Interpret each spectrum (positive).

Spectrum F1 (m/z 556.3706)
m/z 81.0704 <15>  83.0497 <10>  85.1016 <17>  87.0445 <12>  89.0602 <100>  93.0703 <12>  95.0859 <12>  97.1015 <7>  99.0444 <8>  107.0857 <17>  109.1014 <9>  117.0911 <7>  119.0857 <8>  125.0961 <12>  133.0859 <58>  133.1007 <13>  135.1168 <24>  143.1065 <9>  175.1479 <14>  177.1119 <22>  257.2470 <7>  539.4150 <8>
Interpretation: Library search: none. No confident formula. Low-mass fragments fit 135.1168 C10H15+, 133.1007 C10H13+, 133.0859 C6H13O3+, 125.0961 C8H13O+, 119.0857 C9H11+, 117.0911 C6H13O2+, 109.1014 C8H13+, 107.0857 C8H11+, 99.0444 C5H7O2+, 97.1015 C7H13+, 95.0859 C7H11+, 93.0703 C7H9+, 89.0602 C4H9O2+, 87.0445 C4H7O2+, 85.1016 C6H13+, 83.0497 C5H7O+, 81.0704 C6H9+. Possible markers: 133.0859 (polyethylene glycol unit), 89.0602 (polyethylene glycol unit). RT = 5.7 min

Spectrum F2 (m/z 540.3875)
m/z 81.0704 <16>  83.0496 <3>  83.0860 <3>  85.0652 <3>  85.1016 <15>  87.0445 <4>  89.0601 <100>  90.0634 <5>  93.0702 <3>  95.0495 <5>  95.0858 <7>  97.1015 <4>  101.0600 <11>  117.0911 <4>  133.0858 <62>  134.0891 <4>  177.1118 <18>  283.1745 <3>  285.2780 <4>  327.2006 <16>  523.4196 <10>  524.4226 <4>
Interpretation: Tentative composition C28H55NNaO7+. Another ion of the same compound would help confirm this. RT = 5.7 min.
Peaks: 81.0704 C6H9+; 85.1016 C6H13+; 95.0495 C6H7O+; 95.0858 C7H11+; 101.0600 C5H9O2+; 117.0911 C6H13O2+

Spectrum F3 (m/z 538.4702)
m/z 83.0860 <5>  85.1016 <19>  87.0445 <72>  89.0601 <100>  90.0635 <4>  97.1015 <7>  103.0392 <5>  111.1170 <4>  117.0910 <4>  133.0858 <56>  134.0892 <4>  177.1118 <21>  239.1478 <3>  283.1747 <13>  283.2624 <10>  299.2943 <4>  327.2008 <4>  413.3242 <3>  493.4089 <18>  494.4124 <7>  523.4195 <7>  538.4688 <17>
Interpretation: Tentative composition C29H64NO7+. This scan alone may not settle the call. RT = 5.9 min.
Peaks: 83.0860 C6H11+; 85.1016 C6H13+; 87.0445 C4H7O2+; 97.1015 C7H13+; 103.0392 C4H7O3+; 111.1170 C8H15+; 117.0910 C6H13O2+; 283.1747 C12H27O7+; 283.2624 C18H35O2+; 493.4089 C27H57O7+; 538.4688 C29H64NO7+ precursor

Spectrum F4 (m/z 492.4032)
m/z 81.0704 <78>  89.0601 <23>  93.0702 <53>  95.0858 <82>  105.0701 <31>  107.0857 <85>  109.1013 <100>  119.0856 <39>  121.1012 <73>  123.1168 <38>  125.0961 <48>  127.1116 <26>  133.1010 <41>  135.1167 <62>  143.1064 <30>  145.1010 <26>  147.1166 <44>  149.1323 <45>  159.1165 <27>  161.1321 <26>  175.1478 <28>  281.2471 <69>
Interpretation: Ion C30H54NO4+, likely [M+NH4]+ of C30H50O4; structure open. Class: Prenol lipids. RT = 5.7 min.
Possible structures for C30H50O4 [M+NH4]+ (probability): 0.34 eichlerianic acid, C=C(C)C1CCC2(C)C(CCC3C(C4(C)CCC(C(C)(C)O)O4)CCC32C)C1(C)CCC(=O)O; 0.05 CC(C)=CCCC(C)=CCCC(C)=CCCC=C(C)CC=CC1(C)CCC(C(C)(C)OO)OO1; 0.05 C=C(C)C(=O)CCC(C)(O)C1CCC2(C)C1C(O)CC1C3(C)CCC(O)C(C)(C)C3CCC12C; 0.56 something else
Peaks: 81.0704 C6H9+; 93.0702 C7H9+; 95.0858 C7H11+; 105.0701 C8H9+; 107.0857 C8H11+; 109.1013 C8H13+; 119.0856 C9H11+; 121.1012 C9H13+; 123.1168 C9H15+; 125.0961 C8H13O+; 127.1116 C8H15O+; 133.1010 C10H13+; 135.1167 C10H15+; 143.1064 C8H15O2+; 145.1010 C11H13+; 147.1166 C11H15+; 149.1323 C11H17+; 159.1165 C12H15+; 161.1321 C12H17+; 175.1478 C13H19+; 281.2471 C18H33O2+

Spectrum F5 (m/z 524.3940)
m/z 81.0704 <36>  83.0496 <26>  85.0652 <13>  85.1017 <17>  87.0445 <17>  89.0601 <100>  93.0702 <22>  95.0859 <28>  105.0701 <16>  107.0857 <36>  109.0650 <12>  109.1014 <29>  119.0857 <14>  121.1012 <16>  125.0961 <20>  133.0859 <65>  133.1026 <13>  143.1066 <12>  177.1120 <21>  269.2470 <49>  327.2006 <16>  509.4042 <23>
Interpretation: Ion C30H54NO6+, likely [M+NH4]+ of C30H50O6; structure open. RT = 5.7 min.
Peaks: 81.0704 C6H9+; 83.0496 C5H7O+; 85.0652 C5H9O+; 85.1017 C6H13+; 87.0445 C4H7O2+; 93.0702 C7H9+; 95.0859 C7H11+; 105.0701 C8H9+; 107.0857 C8H11+; 109.0650 C7H9O+; 109.1014 C8H13+; 119.0857 C9H11+; 121.1012 C9H13+; 125.0961 C8H13O+; 143.1066 C8H15O2+; 269.2470 C17H33O2+

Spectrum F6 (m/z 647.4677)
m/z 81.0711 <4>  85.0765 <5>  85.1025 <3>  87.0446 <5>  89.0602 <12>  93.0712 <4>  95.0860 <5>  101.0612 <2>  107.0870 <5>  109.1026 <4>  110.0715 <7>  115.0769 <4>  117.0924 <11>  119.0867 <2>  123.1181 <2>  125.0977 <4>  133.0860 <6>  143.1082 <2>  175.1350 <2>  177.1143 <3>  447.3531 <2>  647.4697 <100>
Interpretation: Tentative composition C33H68NaO10+. Another ion of the same compound would help confirm this. RT = 5.9 min

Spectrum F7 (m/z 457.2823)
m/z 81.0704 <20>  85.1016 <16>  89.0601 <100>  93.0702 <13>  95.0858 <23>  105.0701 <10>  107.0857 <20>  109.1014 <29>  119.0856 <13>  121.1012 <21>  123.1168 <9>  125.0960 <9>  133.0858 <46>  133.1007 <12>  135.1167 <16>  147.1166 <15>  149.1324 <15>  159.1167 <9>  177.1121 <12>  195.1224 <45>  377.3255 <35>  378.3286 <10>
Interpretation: Tentative composition C25H45O3S2+. This scan alone may not settle the call. RT = 5.6 min.
Peaks: 81.0704 C6H9+; 85.1016 C6H13+; 93.0702 C7H9+; 95.0858 C7H11+; 105.0701 C8H9+; 107.0857 C8H11+; 109.1014 C8H13+; 119.0856 C9H11+; 121.1012 C9H13+; 123.1168 C9H15+; 125.0960 C8H13O+; 133.1007 C10H13+; 135.1167 C10H15+; 147.1166 C11H15+; 149.1324 C11H17+; 159.1167 C12H15+; 377.3255 C25H45S+

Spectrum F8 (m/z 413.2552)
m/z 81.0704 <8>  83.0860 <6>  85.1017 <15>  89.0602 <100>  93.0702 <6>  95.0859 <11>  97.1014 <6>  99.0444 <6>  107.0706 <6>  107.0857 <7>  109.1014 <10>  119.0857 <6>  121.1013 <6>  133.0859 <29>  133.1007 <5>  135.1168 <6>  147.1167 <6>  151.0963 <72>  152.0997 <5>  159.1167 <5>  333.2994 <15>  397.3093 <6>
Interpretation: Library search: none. Candidate ion formulas, none certain: C19H41O7S+, score 0.13. Mass differences fit SO3 to 333.2994. Low-mass fragments fit 147.1167 C11H15+, 135.1168 C10H15+, 133.1007 C10H13+, 121.1013 C9H13+, 119.0857 C9H11+, 109.1014 C8H13+, 107.0857 C8H11+, 107.0706 C4H11O3+, 99.0444 C5H7O2+, 97.1014 C7H13+, 95.0859 C7H11+, 93.0702 C7H9+, 89.0602 C4H9O2+, 85.1017 C6H13+, 83.0860 C6H11+, 81.0704 C6H9+. Possible markers: 89.0602 (polyethylene glycol unit). RT = 5.6 min

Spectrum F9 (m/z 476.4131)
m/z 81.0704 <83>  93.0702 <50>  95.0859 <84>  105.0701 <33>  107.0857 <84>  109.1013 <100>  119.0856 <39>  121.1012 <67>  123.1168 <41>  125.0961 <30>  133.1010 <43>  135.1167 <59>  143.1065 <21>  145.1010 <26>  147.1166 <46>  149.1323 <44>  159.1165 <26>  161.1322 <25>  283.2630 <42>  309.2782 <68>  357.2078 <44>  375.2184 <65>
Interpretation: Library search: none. Candidate ion formulas, none certain: C27H58NO3S+, score 0.12. Low-mass fragments fit 161.1322 C12H17+, 159.1165 C12H15+, 149.1323 C11H17+, 147.1166 C11H15+, 145.1010 C11H13+, 135.1167 C10H15+, 133.1010 C10H13+, 125.0961 C8H13O+, 123.1168 C9H15+, 121.1012 C9H13+, 119.0856 C9H11+, 109.1013 C8H13+, 107.0857 C8H11+, 105.0701 C8H9+, 95.0859 C7H11+, 93.0702 C7H9+, 81.0704 C6H9+. RT = 5.9 min

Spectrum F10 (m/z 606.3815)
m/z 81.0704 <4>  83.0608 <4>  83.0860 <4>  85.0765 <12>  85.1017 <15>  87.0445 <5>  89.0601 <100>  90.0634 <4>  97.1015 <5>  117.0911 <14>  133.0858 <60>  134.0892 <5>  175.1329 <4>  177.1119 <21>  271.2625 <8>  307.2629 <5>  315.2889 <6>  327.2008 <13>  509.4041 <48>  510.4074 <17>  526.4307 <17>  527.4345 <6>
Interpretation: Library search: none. No confident formula. Low-mass fragments fit 117.0911 C6H13O2+, 89.0601 C4H9O2+, 87.0445 C4H7O2+, 85.1017 C6H13+, 85.0765 C4H9N2+. Possible markers: 89.0601 (polyethylene glycol unit). RT = 5.7 min

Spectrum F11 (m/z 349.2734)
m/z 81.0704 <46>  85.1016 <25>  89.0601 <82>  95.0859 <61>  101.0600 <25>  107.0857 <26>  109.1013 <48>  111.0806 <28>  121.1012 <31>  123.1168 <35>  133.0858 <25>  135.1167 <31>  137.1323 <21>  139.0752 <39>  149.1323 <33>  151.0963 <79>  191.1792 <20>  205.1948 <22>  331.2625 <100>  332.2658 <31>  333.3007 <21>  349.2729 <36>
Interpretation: Ion C22H37O3+, likely [M+H]+ of C22H36O3; structure open. RT = 5.6 min.
Peaks: 81.0704 C6H9+; 85.1016 C6H13+; 95.0859 C7H11+; 101.0600 C5H9O2+; 107.0857 C8H11+; 109.1013 C8H13+; 111.0806 C7H11O+; 121.1012 C9H13+; 123.1168 C9H15+; 135.1167 C10H15+; 137.1323 C10H17+; 139.0752 C8H11O2+; 149.1323 C11H17+; 191.1792 C14H23+; 205.1948 C15H25+; 331.2625 C22H35O2+; 349.2729 C22H37O3+ precursor

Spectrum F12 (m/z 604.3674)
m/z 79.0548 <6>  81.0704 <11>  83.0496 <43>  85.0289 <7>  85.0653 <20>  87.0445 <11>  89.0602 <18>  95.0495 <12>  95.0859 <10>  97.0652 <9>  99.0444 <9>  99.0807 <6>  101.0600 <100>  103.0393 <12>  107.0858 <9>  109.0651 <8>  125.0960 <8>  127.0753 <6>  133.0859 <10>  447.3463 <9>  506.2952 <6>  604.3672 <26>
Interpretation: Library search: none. Candidate ion formulas, none certain: C30H54NO11+, score 0.60. Assuming C30H54NO11+: peaks explained: 506.2952 C24H44NO10+, 447.3463 C28H47O4+, 133.0859 C6H13O3+, 127.0753 C7H11O2+, 125.0960 C8H13O+, 109.0651 C7H9O+, 107.0858 C8H11+, 103.0393 C4H7O3+, 101.0600 C5H9O2+, 99.0807 C6H11O+, 99.0444 C5H7O2+, 97.0652 C6H9O+, 95.0859 C7H11+, 95.0495 C6H7O+, 89.0602 C4H9O2+, 87.0445 C4H7O2+, 85.0653 C5H9O+, 85.0289 C4H5O2+, 83.0496 C5H7O+, 81.0704 C6H9+, 79.0548 C6H7+. RT = 5.4 min

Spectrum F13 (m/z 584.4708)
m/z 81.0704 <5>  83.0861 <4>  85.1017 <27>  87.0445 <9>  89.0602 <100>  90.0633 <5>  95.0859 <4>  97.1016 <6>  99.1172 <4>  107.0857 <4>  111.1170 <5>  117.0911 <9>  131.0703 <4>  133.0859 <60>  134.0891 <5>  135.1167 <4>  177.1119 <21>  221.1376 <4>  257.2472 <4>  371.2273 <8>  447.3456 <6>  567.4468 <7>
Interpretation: Tentatively CCCCCCCCCCCCCCOCCOCCOCCOCCOCCOCCOCCOCCO or a related isomer (C30H62O9, [M+NH4]+). Class: Organooxygen compounds. RT = 5.7 min.
Possible structures for C30H62O9 [M+NH4]+ (probability): 0.63 CCCCCCCCCCCCCCOCCOCCOCCOCCOCCOCCOCCOCCO; 0.37 something else
Peaks: 81.0704 C6H9+; 83.0861 C6H11+; 85.1017 C6H13+; 87.0445 C4H7O2+; 89.0602 C4H9O2+; 97.1016 C7H13+; 99.1172 C7H15+; 107.0857 C8H11+; 111.1170 C8H15+; 117.0911 C6H13O2+; 133.0859 C6H13O3+; 177.1119 C8H17O4+; 257.2472 C16H33O2+; 371.2273 C16H35O9+; 567.4468 C30H63O9+

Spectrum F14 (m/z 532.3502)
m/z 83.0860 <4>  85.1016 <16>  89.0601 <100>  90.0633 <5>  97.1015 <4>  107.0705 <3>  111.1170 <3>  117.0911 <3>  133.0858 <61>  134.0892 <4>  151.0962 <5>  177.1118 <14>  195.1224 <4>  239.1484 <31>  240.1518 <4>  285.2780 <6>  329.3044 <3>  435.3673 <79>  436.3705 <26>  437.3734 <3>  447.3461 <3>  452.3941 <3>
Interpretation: Tentatively CCCCCCCCCCCCCCOCCOCCOCCOCCOCCOS(=O)(=O)O or a related isomer (C24H50O9S, [M+NH4]+). Class: Organic sulfuric acids and derivatives. RT = 6.0 min.
Possible structures for C24H50O9S [M+NH4]+ (probability): 0.59 CCCCCCCCCCCCCCOCCOCCOCCOCCOCCOS(=O)(=O)O; 0.41 something else
Peaks: 85.1016 C6H13+; 89.0601 C4H9O2+; 97.1015 C7H13+; 133.0858 C6H13O3+; 151.0962 C6H15O4+; 177.1118 C8H17O4+; 239.1484 C10H23O6+; 285.2780 C18H37O2+; 435.3673 C24H51O6+

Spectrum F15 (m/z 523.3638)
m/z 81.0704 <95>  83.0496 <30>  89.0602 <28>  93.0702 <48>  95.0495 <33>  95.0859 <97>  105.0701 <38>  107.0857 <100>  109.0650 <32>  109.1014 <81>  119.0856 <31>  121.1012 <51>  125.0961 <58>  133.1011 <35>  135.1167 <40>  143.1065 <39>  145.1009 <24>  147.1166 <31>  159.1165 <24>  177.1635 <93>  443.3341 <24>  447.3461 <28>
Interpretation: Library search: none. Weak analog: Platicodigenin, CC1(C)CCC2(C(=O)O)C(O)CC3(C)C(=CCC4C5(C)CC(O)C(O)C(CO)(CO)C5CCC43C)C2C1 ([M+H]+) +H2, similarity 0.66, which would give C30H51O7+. Candidate ion formulas, none certain: C30H51O7+, score 0.46. Low-mass fragments fit 159.1165 C12H15+, 147.1166 C11H15+, 145.1009 C11H13+, 135.1167 C10H15+, 133.1011 C10H13+, 125.0961 C8H13O+, 121.1012 C9H13+, 119.0856 C9H11+, 109.1014 C8H13+, 109.0650 C7H9O+, 107.0857 C8H11+, 105.0701 C8H9+, 95.0859 C7H11+, 95.0495 C6H7O+, 93.0702 C7H9+, 89.0602 C4H9O2+, 83.0496 C5H7O+, 81.0704 C6H9+. Possible markers: 89.0602 (polyethylene glycol unit). RT = 5.5 min

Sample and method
Listed for the study as a whole: Homo sapiens, environmental samples
Acquired on: Orbitrap (Q-Exactive)
Preparation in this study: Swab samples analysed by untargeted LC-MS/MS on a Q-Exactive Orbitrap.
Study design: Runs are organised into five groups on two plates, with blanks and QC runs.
Material: swab
